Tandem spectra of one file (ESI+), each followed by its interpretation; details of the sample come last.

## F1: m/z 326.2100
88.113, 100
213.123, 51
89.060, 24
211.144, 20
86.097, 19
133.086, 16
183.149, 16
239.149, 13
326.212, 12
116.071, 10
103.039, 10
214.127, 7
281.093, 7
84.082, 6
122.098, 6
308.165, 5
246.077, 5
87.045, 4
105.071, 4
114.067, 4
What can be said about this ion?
Low-mass fragments fit 116.071 C5H10NO2+, 103.039 C4H7O3+, 89.060 C4H9O2+, 88.113 C5H14N+, 86.097 C5H12N+. Formula candidates: C13H32N3O4S+, score 0.12. RT 51 s.

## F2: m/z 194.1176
194.117, 100 (C11H16NO2+ (precursor))
135.044, 46 (C8H7O2+)
89.060, 26
147.091, 15
112.087, 11
137.060, 11 (C8H9O2+)
121.029, 8 (C7H5O2+)
120.081, 8 (C8H10N+)
86.097, 7 (C5H12N+)
133.086, 7
98.060, 6 (C5H8NO+)
84.081, 5 (C5H10N+)
172.953, 5
136.047, 4
148.095, 4
176.107, 4 (C11H14NO+)
107.049, 4 (C7H7O+)
124.039, 4 (C6H6NO2+)
170.973, 4
105.034, 3 (C7H5O+)
178.122, 3
122.096, 3 (C8H12N+)
84.045, 3 (C4H6NO+)
122.060, 3 (C7H8NO+)
141.970, 3
87.044, 3 (C4H7O2+)
190.965, 2
Identity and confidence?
Ion C11H16NO2+, likely [M+H]+ of C11H15NO2; structure open. RT 52 s.

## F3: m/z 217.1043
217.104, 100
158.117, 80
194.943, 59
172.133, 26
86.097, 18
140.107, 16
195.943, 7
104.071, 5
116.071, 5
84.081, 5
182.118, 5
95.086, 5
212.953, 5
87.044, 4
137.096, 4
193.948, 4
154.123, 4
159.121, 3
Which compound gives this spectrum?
Likely inorganic or metal-containing ion. This scan alone may not settle the call. RT 53 s.

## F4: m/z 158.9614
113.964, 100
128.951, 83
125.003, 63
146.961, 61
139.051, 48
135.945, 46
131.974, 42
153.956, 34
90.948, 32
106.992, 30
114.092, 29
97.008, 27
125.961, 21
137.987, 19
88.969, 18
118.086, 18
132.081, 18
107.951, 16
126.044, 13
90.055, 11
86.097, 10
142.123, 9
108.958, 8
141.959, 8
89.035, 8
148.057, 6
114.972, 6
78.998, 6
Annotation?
Likely inorganic or metal-containing ion. RT 55 s.

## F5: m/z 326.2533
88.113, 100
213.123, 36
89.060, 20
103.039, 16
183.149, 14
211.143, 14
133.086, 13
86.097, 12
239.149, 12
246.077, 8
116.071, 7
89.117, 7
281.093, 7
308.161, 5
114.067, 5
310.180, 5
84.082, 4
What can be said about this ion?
Low-mass fragments fit 116.071 C5H10NO2+, 103.039 C4H7O3+, 89.060 C4H9O2+, 88.113 C5H14N+, 86.097 C5H12N+. RT 55 s.

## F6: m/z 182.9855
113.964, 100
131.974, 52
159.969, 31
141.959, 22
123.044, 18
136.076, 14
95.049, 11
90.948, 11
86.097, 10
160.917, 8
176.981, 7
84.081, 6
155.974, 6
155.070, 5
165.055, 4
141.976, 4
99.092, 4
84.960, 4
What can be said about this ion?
Likely inorganic or metal-containing ion. RT 54 s.

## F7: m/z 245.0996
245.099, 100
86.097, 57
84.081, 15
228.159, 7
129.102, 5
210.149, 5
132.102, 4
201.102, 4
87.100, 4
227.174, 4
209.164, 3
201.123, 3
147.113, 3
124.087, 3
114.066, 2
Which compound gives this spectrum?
Low-mass fragments fit 86.097 C5H12N+, 84.081 C5H10N+. RT 52 s.

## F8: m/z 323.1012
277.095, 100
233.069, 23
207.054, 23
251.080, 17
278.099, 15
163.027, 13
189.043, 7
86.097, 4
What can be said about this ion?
Likely metal adduct ion. RT 52 s.

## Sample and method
Species: Homo sapiens
Instrument: Q Exactive
Preparation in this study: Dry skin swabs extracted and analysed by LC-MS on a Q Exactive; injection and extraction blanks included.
Material: skin swab, left hip (dry swab)
Clinical group: post rupture
Time: 16 days since placement
Title: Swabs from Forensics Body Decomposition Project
